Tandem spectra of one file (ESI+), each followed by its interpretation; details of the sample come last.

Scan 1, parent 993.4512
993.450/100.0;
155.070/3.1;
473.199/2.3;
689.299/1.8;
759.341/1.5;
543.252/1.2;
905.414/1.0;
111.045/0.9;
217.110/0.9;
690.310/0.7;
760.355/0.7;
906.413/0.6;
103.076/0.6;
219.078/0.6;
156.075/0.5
C44H74NaO23+; most likely C44H74O23 as [M+Na]+. No structure assigned. This ion alone may not settle the call. Estimated probability 0.73. RT = 286 s

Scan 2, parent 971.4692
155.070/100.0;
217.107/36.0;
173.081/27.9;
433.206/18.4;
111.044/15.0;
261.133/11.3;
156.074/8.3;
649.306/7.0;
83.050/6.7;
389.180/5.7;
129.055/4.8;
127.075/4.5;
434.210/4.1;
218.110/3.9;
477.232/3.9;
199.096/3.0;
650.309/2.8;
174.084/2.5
Tentative composition C44H75O23+. This ion alone may not settle the call. Estimated probability 0.85. RT = 286 s

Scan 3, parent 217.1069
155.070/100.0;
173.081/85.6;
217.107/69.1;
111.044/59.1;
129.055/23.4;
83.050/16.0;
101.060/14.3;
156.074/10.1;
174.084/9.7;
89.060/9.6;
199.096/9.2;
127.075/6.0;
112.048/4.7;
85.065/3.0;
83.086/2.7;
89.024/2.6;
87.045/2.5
[M+H]+ of C10H16O5; best candidate, uncertain: Lactone G (AA-DEG), O=C1CCCCC(=O)OCCOCCO1. Estimated probability 0.63. RT = 286 s.
Chance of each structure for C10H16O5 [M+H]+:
Lactone G (AA-DEG), O=C1CCCCC(=O)OCCOCCO1: 0.63
not listed: 0.37

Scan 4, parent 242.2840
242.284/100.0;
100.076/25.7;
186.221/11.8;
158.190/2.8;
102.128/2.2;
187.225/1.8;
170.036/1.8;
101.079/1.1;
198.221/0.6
Losses from the precursor: C4H8 to 186.221. Tentative composition C16H36N+. RT = 289 s

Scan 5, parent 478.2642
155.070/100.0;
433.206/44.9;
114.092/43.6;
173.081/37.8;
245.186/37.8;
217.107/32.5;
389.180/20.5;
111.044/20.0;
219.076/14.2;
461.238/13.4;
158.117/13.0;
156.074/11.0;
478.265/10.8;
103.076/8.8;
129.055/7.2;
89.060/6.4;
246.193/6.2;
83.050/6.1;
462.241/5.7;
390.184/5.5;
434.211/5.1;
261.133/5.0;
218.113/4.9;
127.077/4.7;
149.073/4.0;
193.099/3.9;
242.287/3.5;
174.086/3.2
Losses from the precursor: NH3 to 461.238, C2H7N to 433.206. Tentative composition C22H40NO10+. This scan alone may not settle the call. Estimated probability 0.89. RT = 290 s

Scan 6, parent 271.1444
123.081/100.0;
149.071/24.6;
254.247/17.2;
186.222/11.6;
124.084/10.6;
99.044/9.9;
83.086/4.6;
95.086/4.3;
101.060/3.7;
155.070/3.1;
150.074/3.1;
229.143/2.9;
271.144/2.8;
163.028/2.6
C16H19N2O2+; most likely C16H18N2O2 as [M+H]+. No structure assigned. Estimated probability 0.78. RT = 292 s

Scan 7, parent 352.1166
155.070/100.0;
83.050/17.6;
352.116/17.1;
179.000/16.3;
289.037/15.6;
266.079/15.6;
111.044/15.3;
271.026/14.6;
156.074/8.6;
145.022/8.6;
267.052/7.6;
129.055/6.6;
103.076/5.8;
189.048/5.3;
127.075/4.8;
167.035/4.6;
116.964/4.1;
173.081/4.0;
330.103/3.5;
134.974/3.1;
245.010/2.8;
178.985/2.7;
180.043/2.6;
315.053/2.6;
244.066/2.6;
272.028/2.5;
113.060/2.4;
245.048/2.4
Tentative composition C18H19NNaO5+. Estimated probability 0.63. RT = 296 s

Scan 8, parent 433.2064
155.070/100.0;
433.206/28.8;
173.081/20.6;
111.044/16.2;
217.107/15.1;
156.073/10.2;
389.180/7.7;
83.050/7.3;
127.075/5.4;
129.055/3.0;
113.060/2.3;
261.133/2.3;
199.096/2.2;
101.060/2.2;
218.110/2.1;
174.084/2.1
[M+H]+ of C20H32O10; best candidate, uncertain: 1,4,7,14,17,20-hexaoxacyclohexacosane-8,13,21,26-tetrone, O=C1CCCCC(=O)OCCOCCOC(=O)CCCCC(=O)OCCOCCO1. Class: Carboxylic acids and derivatives. Estimated probability 0.67. RT = 298 s.
Chance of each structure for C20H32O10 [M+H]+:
1,4,7,14,17,20-hexaoxacyclohexacosane-8,13,21,26-tetrone, O=C1CCCCC(=O)OCCOCCOC(=O)CCCCC(=O)OCCOCCO1: 0.67
not listed: 0.33

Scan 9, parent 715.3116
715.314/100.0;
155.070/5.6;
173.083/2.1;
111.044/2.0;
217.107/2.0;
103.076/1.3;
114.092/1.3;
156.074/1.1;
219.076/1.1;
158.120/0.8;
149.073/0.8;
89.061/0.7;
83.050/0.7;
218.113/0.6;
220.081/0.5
C32H52NaO16+; most likely C32H52O16 as [M+Na]+. No structure assigned. Class: Carboxylic acids and derivatives. This ion alone may not settle the call. Estimated probability 0.89. RT = 301 s

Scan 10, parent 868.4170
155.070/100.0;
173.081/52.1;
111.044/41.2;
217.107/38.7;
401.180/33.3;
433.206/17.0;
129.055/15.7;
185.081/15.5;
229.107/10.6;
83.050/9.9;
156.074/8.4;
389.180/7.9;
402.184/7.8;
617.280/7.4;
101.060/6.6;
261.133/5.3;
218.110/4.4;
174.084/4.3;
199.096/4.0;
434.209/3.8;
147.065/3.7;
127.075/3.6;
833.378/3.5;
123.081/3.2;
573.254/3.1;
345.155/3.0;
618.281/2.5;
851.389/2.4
Tentative composition C39H66NO20+. Estimated probability 0.85. RT = 302 s

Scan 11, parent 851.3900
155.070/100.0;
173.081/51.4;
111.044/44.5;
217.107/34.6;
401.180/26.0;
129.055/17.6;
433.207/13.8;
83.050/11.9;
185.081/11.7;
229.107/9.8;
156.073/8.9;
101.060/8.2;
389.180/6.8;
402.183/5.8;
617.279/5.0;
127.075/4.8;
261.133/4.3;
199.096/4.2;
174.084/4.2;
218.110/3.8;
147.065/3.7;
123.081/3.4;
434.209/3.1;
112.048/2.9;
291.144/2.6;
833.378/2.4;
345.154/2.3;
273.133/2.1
Tentative composition C39H63O20+. Estimated probability 0.69. RT = 302 s

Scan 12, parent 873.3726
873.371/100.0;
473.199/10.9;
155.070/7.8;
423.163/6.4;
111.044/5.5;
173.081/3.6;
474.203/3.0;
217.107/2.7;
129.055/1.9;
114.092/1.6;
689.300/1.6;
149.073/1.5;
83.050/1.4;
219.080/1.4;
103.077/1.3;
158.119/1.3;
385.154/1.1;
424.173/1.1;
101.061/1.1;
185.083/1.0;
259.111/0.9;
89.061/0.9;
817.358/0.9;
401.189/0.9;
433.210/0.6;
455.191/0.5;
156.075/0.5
Tentative composition C39H62NaO20+. This ion alone may not settle the call. Estimated probability 0.82. RT = 304 s

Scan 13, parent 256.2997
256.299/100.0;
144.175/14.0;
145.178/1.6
Composition C17H38N+; not identified further. Class: Organonitrogen compounds. Estimated probability 1.00. RT = 306 s

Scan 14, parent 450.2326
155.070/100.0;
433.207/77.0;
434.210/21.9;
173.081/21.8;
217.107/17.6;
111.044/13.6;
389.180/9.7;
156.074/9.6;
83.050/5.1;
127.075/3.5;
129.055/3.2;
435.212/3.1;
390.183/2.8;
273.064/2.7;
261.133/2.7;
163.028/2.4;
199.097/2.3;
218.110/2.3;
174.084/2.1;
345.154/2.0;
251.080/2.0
Losses from the precursor: NH3 to 433.207. [M+NH4]+ of C20H32O10, probably 1,4,7,14,17,20-hexaoxacyclohexacosane-8,13,21,26-tetrone, O=C1CCCCC(=O)OCCOCCOC(=O)CCCCC(=O)OCCOCCO1. Class: Carboxylic acids and derivatives. Estimated probability 0.74. RT = 307 s.
Chance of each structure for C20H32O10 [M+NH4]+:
1,4,7,14,17,20-hexaoxacyclohexacosane-8,13,21,26-tetrone, O=C1CCCCC(=O)OCCOCCOC(=O)CCCCC(=O)OCCOCCO1: 0.74
not listed: 0.26

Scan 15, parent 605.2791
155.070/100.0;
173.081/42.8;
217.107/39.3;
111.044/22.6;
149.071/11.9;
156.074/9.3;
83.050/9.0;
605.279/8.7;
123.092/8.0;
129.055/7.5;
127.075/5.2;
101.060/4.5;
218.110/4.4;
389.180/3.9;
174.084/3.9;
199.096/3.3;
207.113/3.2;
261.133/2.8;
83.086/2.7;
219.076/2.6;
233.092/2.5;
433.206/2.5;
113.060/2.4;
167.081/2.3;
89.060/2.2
Tentative composition C28H45O14+. This scan alone may not settle the call. Estimated probability 0.56. RT = 308 s

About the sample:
Source: Homo sapiens
Mass spectrometer: Q Exactive
Study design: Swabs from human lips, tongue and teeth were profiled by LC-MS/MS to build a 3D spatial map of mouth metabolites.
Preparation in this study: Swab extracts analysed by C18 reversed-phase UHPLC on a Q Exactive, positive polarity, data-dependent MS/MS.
Method: C18 RP-UHPLC, Q Exactive, positive mode
Material: mouth swab
Study: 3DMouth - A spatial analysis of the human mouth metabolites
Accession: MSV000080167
